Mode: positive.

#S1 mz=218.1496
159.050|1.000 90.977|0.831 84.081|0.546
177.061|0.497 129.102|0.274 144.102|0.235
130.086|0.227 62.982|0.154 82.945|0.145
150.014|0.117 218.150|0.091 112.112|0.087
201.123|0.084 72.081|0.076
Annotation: Ion formula C9H20N3O3+; adduct and structure open. Some main peaks are unassigned, so the spectrum may be mixed. Eluted at 0.2 min.

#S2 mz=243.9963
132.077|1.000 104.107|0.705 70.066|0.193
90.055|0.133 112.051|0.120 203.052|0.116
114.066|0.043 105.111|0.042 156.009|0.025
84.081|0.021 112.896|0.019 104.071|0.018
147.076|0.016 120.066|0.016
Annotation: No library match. No formula scored well. Eluted at 0.2 min.

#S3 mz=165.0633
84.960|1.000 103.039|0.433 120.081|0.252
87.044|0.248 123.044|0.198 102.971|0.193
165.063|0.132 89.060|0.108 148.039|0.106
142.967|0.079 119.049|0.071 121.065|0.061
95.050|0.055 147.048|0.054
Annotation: Tentative composition C6H10N2NaO2+. This ion alone may not settle the call. Some main peaks are unassigned, so the spectrum may be mixed. Eluted at 0.4 min.

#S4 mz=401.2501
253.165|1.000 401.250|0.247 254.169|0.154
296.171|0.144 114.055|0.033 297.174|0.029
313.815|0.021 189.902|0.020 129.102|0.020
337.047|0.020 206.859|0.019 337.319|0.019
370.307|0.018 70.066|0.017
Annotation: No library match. No formula scored well. Eluted at 1.0 min.

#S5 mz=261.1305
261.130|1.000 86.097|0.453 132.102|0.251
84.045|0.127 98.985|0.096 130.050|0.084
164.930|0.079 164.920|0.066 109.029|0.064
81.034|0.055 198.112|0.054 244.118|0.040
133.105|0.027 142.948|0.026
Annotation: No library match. No formula scored well. Small ions: 132.102 C6H14NO2+, 81.034 C5H5O+. Eluted at 1.0 min.

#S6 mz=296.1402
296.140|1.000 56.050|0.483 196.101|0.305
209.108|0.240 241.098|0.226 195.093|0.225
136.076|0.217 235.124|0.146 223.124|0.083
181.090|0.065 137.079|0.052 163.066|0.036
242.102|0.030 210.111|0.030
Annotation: [M+H]+ of C14H18FN3O3, probably NCC1CN(c2ccc(N3CCOCC3)c(F)c2)C(=O)O1. Likely class: Oxazinanes. (p = 0.70). Eluted at 2.1 min.
Structure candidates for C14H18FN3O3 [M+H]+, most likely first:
  NCC1CN(c2ccc(N3CCOCC3)c(F)c2)C(=O)O1 70%
  something else 30%
Annotated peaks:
  56.050: C3H6N+
  136.076: C8H10NO+
  163.066: C9H8FN2+
  223.124: C12H16FN2O+ (loss of C2H3NO2)
  235.124: C13H16FN2O+ (loss of CH3NO2)
  241.098: C11H14FN2O3+ (loss of C3H5N)
  296.140: precursor

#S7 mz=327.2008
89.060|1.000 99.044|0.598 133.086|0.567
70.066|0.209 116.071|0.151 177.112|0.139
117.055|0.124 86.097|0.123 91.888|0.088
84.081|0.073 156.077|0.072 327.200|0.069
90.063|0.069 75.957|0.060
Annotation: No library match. No formula scored well. Small ions: 133.086 C6H13O3+, 117.055 C5H9O3+, 116.071 C5H10NO2+, 99.044 C5H7O2+, 89.060 C4H9O2+, 86.097 C5H12N+, 84.081 C5H10N+. Commonly read as 133.086 (polyethylene glycol unit), 89.060 (polyethylene glycol unit), though other structures fit. Eluted at 2.3 min.

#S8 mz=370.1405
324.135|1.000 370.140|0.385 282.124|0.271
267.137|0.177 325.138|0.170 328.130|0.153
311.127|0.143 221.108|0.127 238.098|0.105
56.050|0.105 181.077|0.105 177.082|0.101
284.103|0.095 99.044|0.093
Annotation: [M+H]+ of C16H20FN3O6; best candidate, uncertain: CC(=O)NCC1CN(c2ccc(N(CCO)CC(=O)O)c(F)c2)C(=O)O1. (p = 0.69). Eluted at 2.4 min.
Structure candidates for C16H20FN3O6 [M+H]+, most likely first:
  CC(=O)NCC1CN(c2ccc(N(CCO)CC(=O)O)c(F)c2)C(=O)O1 69%
  something else 31%
Annotated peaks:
  56.050: C3H6N+
  99.044: C5H7O2+
  177.082: C10H10FN2+
  267.137: C13H18FN3O2+•
  284.103: C15H14N3O3+ (loss of CH7FO3)
  311.127: C14H18FN3O4+•
  324.135: C15H19FN3O4+ (loss of CH2O2)
  328.130: C14H19FN3O5+ (loss of C2H2O)
  370.140: precursor

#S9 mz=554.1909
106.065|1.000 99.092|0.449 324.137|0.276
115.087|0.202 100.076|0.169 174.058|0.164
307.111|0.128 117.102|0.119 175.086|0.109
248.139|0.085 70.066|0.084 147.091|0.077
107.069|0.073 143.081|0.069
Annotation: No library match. Ranked ion formulas (unconfirmed): C23H32N5O9S+, score 0.13. Small ions: 147.091 C9H11N2+, 143.081 C6H11N2O2+, 117.102 C5H13N2O+, 115.087 C5H11N2O+, 106.065 C7H8N+, 100.076 C5H10NO+, 99.092 C5H11N2+, 70.066 C4H8N+. Eluted at 2.6 min.

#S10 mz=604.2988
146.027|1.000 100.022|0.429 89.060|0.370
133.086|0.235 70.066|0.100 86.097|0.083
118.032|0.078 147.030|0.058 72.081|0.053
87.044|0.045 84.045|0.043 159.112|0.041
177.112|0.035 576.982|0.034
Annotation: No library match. No formula scored well. Small ions: 133.086 C6H13O3+, 89.060 C4H9O2+, 86.097 C5H12N+. Commonly read as 133.086 (polyethylene glycol unit), 89.060 (polyethylene glycol unit), though other structures fit. Eluted at 2.6 min.

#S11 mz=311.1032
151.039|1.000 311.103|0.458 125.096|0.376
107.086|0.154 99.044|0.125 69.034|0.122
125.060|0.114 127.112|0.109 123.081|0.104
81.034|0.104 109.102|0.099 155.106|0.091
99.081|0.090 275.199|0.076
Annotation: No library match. Ranked ion formulas (unconfirmed): C16H20ClO4+, score 0.09. Small ions: 155.106 C9H15O2+, 151.039 C8H7O3+, 127.112 C8H15O+, 125.096 C8H13O+, 125.060 C7H9O2+, 123.081 C8H11O+, 109.102 C8H13+, 107.086 C8H11+, 99.081 C6H11O+, 99.044 C5H7O2+. Eluted at 2.8 min.

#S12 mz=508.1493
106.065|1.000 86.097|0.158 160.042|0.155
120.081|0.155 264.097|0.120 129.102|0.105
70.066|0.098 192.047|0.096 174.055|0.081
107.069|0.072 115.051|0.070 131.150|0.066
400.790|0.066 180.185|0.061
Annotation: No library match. Ranked ion formulas (unconfirmed): C21H26N5O8S+, score 0.09. Small ions: 129.102 C6H13N2O+, 120.081 C8H10N+, 115.051 C4H7N2O2+, 106.065 C7H8N+, 86.097 C5H12N+. Commonly read as 120.081 (phenylalanine immonium), 86.097 (leucine or isoleucine immonium), though other structures fit. Eluted at 2.9 min.

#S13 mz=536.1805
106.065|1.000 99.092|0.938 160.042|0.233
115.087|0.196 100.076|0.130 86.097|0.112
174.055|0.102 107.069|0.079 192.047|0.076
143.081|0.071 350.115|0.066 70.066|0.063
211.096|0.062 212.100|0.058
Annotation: [M+H]+ of C23H29N5O8S; a weak lead is CCN(CCNC(=O)NC(C(=O)NC1C(=O)N2C1SC(C)(C)C2C(=O)O)c1ccccc1)C(=O)C(=O)O or something close to it. (p = 0.51). Eluted at 2.9 min.
Structure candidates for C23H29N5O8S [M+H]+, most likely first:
  CCN(CCNC(=O)NC(C(=O)NC1C(=O)N2C1SC(C)(C)C2C(=O)O)c1ccccc1)C(=O)C(=O)O 51%
  CCN1CCN(C(=O)NC(C(=O)NC(C(=O)O)C2NC(C(=O)O)C(C)(C)S2)c2ccccc2)C(=O)C1=O 19%
  something else 30%
Annotated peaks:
  70.066: C4H8N+
  86.097: C5H12N+
  99.092: C5H11N2+
  100.076: C5H10NO+
  106.065: C7H8N+
  115.087: C5H11N2O+
  143.081: C6H11N2O2+
  160.042: C6H10NO2S+
  174.055: C10H8NO2+
  192.047: C10H10NOS+
  211.096: C11H15O4+

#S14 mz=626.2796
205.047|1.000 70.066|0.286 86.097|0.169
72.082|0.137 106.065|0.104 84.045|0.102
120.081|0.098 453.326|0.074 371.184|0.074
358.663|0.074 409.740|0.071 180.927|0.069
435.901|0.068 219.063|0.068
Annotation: Ion formula C30H44NO13+; adduct and structure open. A better scan would help confirm this. Some main peaks are unassigned, so the spectrum may be mixed. Eluted at 3.0 min.

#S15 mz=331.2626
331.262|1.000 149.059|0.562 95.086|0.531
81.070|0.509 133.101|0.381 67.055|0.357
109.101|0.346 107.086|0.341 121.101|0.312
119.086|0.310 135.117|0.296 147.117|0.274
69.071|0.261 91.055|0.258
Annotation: A weak lead: FA 22:4;O, C22H36O3, [M+H-H2O]+. (p = 0.81). Eluted at 6.7 min.
Annotated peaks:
  67.055: C5H7+
  69.071: C5H9+
  81.070: C6H9+
  91.055: C7H7+
  95.086: C7H11+
  107.086: C8H11+
  109.101: C8H13+
  119.086: C9H11+
  121.101: C9H13+
  133.101: C10H13+
  135.117: C10H15+
  147.117: C11H15+
  149.059: C9H9O2+
  331.262: precursor

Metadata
Organism or sample type: Homo sapiens
Acquired on: Q Exactive
Study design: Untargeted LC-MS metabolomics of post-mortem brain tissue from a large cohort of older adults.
Material: brain tissue
Study: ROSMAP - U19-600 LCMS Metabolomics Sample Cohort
